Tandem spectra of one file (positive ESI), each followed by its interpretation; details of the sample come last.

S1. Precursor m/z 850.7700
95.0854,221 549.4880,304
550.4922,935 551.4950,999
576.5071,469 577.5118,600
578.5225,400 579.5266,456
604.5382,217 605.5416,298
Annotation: Small ions: 95.0854 C7H11+. Retention time: 27.6 min.

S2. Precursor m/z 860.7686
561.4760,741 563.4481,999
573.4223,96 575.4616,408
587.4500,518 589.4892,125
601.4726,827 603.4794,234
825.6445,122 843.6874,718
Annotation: Ion formula probably C54H102NO6+. This scan alone may not settle the call. Much of the strong signal is not assigned to this ion. Retention time: 27.5 min.

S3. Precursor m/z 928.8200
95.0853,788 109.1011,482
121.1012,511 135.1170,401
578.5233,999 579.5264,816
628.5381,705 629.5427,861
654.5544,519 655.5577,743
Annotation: Composition C59H108NO6+; not identified further. What was isolated is the M+2 isotope of that ion. Retention time: 27.8 min.

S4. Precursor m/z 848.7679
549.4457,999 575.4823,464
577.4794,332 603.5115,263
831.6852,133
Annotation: Ion formula probably C53H102NO6+. This scan alone may not settle the call. Much of the strong signal is not assigned to this ion. Retention time: 27.6 min.

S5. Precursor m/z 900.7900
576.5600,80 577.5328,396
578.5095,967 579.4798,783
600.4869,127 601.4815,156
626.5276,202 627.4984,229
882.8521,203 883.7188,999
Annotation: Composition C57H104NO6+; not identified further. What was isolated is the M+2 isotope of that ion. Retention time: 27.5 min.

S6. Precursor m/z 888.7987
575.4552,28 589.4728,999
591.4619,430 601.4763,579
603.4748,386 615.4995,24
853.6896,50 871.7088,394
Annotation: Ion formula probably C56H106NO6+. This scan alone may not settle the call. Retention time: 27.8 min.

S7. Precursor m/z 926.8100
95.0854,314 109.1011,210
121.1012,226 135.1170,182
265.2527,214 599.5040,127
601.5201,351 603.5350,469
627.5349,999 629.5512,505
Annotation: Ion formula probably C59H106NO6+. What was isolated is the M+2 isotope of that ion. Estimated probability 0.70. Retention time: 27.7 min.

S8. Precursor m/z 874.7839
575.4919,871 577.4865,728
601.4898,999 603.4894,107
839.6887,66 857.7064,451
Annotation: Ion formula probably C55H104NO6+. Retention time: 27.6 min.

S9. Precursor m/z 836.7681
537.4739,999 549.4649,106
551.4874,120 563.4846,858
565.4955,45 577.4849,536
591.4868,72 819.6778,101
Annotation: Ion formula probably C52H102NO6+. Much of the strong signal is not assigned to this ion. Retention time: 27.8 min.

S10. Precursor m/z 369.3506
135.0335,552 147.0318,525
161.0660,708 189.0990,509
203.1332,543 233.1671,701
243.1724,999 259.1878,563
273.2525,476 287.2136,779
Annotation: Composition C27H45+; not identified further. This scan alone may not settle the call. Much of the strong signal is not assigned to this ion. Retention time: 27.5 min.

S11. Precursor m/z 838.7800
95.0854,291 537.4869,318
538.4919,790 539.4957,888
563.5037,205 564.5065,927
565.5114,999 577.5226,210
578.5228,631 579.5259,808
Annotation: Small ions: 95.0854 C7H11+. Retention time: 27.9 min.

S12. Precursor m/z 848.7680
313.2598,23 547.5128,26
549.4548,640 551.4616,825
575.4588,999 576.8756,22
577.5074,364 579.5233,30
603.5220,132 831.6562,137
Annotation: Ion formula probably C53H102NO6+. Retention time: 27.9 min.

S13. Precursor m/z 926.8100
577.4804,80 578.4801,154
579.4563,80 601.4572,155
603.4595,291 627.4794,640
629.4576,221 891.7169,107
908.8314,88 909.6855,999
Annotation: Ion formula probably C59H106NO6+. What was isolated is the M+2 isotope of that ion. Retention time: 27.7 min.

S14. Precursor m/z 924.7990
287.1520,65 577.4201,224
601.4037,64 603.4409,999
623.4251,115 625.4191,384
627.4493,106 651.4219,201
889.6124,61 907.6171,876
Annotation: Ion formula probably C59H106NO6+. Much of the strong signal is not assigned to this ion. Retention time: 27.6 min.

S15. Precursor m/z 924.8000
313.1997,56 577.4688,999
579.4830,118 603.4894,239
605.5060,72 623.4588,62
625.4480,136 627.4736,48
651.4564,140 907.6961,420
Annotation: Composition C59H106NO6+; not identified further. This scan alone may not settle the call. Retention time: 27.7 min.

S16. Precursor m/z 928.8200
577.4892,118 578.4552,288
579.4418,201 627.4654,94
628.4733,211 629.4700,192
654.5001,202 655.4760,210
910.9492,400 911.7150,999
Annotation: Ion formula probably C59H108NO6+. What was isolated is the M+2 isotope of that ion. Retention time: 27.8 min.

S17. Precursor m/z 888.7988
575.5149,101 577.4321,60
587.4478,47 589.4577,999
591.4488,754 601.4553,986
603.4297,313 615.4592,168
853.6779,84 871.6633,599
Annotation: Composition C56H106NO6+; not identified further. This scan alone may not settle the call. Much of the strong signal is not assigned to this ion. Retention time: 27.9 min.

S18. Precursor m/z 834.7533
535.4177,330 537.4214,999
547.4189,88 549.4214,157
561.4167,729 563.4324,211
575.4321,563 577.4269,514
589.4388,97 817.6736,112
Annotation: Ion formula probably C52H100NO6+. Much of the strong signal is not assigned to this ion. Retention time: 27.5 min.

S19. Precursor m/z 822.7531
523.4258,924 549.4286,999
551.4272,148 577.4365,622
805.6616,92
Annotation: Ion formula probably C51H100NO6+. This scan alone may not settle the call. Much of the strong signal is not assigned to this ion. Retention time: 27.6 min.

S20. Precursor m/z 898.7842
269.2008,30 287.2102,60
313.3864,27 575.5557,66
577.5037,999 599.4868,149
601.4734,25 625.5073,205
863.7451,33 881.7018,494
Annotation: Ion formula probably C57H104NO6+. Retention time: 27.5 min.

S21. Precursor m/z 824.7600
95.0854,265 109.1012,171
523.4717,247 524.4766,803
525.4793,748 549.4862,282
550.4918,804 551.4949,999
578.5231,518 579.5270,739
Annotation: Composition C51H100NO6+; not identified further. What was isolated is the M+2 isotope of that ion. Retention time: 27.6 min.

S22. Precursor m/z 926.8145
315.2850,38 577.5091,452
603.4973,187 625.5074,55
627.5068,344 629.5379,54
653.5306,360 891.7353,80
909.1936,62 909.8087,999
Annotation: Ion formula probably C59H108NO6+. Retention time: 27.9 min.

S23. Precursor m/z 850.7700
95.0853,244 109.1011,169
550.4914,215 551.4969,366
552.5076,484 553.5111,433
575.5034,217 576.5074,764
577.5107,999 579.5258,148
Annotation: Small ions: 109.1011 C8H13+, 95.0853 C7H11+. Retention time: 27.7 min.

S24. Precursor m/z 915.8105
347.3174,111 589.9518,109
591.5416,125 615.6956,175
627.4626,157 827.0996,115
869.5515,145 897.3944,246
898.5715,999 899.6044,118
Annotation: Ion formula probably C57H107N2O6+. Another ion of the same compound would help confirm this. Much of the strong signal is not assigned to this ion. Retention time: 27.6 min.

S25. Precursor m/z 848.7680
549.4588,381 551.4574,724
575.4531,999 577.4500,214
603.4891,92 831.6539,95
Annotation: Composition C53H102NO6+; not identified further. This scan alone may not settle the call. Much of the strong signal is not assigned to this ion. Retention time: 27.7 min.

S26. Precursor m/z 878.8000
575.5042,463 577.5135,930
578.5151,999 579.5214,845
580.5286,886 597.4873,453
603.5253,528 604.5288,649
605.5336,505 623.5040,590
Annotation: Unknown. Retention time: 27.7 min.

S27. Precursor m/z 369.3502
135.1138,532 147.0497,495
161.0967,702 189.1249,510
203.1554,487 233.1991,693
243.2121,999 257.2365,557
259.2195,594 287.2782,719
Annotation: Ion formula probably C27H45+. This scan alone may not settle the call. Much of the strong signal is not assigned to this ion. Retention time: 27.8 min.

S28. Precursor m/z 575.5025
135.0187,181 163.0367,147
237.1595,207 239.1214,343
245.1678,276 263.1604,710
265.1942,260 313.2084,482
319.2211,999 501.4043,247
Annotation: Composition C37H67O4+; not identified further. This scan alone may not settle the call. Much of the strong signal is not assigned to this ion. Retention time: 27.6 min.

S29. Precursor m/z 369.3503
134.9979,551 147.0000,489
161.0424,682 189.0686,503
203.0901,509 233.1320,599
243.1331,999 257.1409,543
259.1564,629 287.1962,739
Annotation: Composition C27H45+; not identified further. This scan alone may not settle the call. Much of the strong signal is not assigned to this ion. Retention time: 28.0 min.

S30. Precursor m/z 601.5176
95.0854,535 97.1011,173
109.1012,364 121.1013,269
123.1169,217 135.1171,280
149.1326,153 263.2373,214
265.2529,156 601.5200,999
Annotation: Fragments: 263.2373 C18H31O+, 135.1171 C10H15+, 123.1169 C9H15+, 121.1013 C9H13+, 109.1012 C8H13+, 95.0854 C7H11+. Ion formula probably C39H69O4+. Estimated probability 0.85. Retention time: 27.7 min.

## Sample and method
Species: Homo sapiens
Mass spectrometer: LTQ Velos ETD
Sample: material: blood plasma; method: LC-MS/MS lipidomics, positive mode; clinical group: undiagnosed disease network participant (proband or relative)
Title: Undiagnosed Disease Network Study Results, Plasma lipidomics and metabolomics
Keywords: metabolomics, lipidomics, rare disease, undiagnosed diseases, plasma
